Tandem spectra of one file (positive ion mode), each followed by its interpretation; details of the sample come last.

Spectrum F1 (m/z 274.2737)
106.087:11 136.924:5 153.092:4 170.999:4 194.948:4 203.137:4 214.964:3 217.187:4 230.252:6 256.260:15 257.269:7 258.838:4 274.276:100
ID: Likely formula C16H35NO2 ([M+H]+, ion C16H36NO2+). Retention 5.0 min.

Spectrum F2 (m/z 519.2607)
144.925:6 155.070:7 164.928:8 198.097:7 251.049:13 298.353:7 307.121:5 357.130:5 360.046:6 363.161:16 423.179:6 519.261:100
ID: Tentatively Cc1c(C)c(S(=O)(=O)NC(N)=NCCCC(N)C(=O)OC(C)(C)C)c(C)c2c1OC(C)(C)CC2 (C24H40N4O5S, [M+Na]+). Another ion of the same compound would help confirm this. (p = 0.50). Retention 7.0 min.
Peaks: 155.070 C8H11O3+ | 363.161 C18H28NaO4S+ | 423.179 C18H30N3NaO5S+• | 519.261 C24H40N4NaO5S+ precursor

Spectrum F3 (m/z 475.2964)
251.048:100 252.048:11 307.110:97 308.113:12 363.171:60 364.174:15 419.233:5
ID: Likely formula C28H43O4P ([M+H]+, ion C28H44O4P+). Class: Organic phosphoric acids and derivatives. (p = 0.90). Retention 7.1 min.
Ranked candidates for C28H43O4P [M+H]+: bis(2,4-ditert-butylphenyl) hydrogen phosphate, CC(C)(C)c1ccc(OP(=O)(O)Oc2ccc(C(C)(C)C)cc2C(C)(C)C)c(C(C)(C)C)c1: 0.30 | bis(2,6-ditert-butylphenyl) hydrogen phosphate, CC(C)(C)c1cccc(C(C)(C)C)c1OP(=O)(O)Oc1c(C(C)(C)C)cccc1C(C)(C)C: 0.07 | CC(C)(C)CC(C)(C)c1ccc(OP(=O)(O)Oc2ccc(C(C)(C)CC(C)(C)C)cc2)cc1: 0.04 | bis(3,5-ditert-butylphenyl) hydrogen phosphate, CC(C)(C)c1cc(OP(=O)(O)Oc2cc(C(C)(C)C)cc(C(C)(C)C)c2)cc(C(C)(C)C)c1: 0.03 | none of these: 0.56
Peaks: 251.048 C12H12O4P+ | 307.110 C16H20O4P+ | 363.171 C20H28O4P+

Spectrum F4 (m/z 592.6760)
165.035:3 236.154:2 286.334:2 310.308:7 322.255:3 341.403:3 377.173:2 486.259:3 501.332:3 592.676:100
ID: Tentative composition C41H86N+. A better scan would help confirm this. Retention 7.1 min.

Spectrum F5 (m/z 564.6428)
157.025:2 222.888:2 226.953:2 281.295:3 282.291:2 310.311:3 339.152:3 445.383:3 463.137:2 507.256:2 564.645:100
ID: Tentative composition C39H82N+. A better scan would help confirm this. Retention 7.3 min.

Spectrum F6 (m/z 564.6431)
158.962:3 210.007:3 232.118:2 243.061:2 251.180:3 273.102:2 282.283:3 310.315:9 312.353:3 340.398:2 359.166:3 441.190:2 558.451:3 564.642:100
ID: Tentative composition C39H82N+. A better scan would help confirm this. Retention 7.3 min.

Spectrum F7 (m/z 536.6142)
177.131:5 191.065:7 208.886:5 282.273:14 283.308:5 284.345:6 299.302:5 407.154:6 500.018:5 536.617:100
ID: Tentative composition C37H78N+. A better scan would help confirm this. Retention 7.4 min.

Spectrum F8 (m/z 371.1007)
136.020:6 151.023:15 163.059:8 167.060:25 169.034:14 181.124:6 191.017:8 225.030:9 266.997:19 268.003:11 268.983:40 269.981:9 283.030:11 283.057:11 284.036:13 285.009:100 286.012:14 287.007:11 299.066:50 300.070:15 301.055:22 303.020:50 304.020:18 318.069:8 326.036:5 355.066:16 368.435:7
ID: Reads as siloxane background ion. (p = 0.95). Retention 7.7 min.

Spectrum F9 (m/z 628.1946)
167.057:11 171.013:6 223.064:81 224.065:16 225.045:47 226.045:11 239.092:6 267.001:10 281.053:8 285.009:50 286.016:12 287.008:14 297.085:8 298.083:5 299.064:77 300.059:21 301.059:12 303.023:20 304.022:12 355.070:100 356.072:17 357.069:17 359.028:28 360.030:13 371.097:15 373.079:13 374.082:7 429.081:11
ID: Reads as siloxane background ion. (p = 0.95). Retention 8.2 min.

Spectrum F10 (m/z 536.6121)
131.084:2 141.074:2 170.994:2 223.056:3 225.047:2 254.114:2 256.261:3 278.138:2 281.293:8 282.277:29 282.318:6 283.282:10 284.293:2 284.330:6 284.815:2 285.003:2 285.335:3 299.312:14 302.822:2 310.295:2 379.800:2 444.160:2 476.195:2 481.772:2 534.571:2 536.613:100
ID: Tentative composition C37H78N+. A better scan would help confirm this. Retention 8.5 min.

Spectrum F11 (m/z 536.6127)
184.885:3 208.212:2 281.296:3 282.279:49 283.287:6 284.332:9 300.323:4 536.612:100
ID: Tentative composition C37H78N+. Retention 8.5 min.

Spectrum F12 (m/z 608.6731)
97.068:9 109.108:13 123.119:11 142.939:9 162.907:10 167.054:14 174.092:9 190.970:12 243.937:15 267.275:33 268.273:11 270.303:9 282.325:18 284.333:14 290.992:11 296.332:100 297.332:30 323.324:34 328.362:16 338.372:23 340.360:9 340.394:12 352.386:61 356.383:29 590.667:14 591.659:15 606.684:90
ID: Tentative composition C41H86NO+. A better scan would help confirm this. Retention 8.5 min.

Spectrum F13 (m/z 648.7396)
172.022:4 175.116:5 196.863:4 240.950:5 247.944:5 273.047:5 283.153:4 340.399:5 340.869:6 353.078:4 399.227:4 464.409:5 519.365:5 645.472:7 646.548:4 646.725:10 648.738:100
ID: Tentative composition C45H94N+. A better scan would help confirm this. Retention 8.5 min.

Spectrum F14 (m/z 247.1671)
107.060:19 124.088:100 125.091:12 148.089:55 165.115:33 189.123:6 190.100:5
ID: Tentative composition C12H19N6+. (p = 0.74). Retention 8.5 min.
Peaks: 107.060 C6H7N2+ | 124.088 C6H10N3+ | 165.115 C8H13N4+ (loss of C4H6N2)

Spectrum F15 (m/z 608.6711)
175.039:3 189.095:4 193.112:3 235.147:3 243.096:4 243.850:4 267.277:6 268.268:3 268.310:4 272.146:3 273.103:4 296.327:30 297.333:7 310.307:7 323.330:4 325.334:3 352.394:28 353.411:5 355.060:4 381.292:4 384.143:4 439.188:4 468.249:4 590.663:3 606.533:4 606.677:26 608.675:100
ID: Tentative composition C41H86NO+. A better scan would help confirm this. Retention 8.5 min.

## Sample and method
MS platform: maXis
Run details: method: C18 reversed phase, ESI positive, maXis Q-TOF; run type: blank
Title: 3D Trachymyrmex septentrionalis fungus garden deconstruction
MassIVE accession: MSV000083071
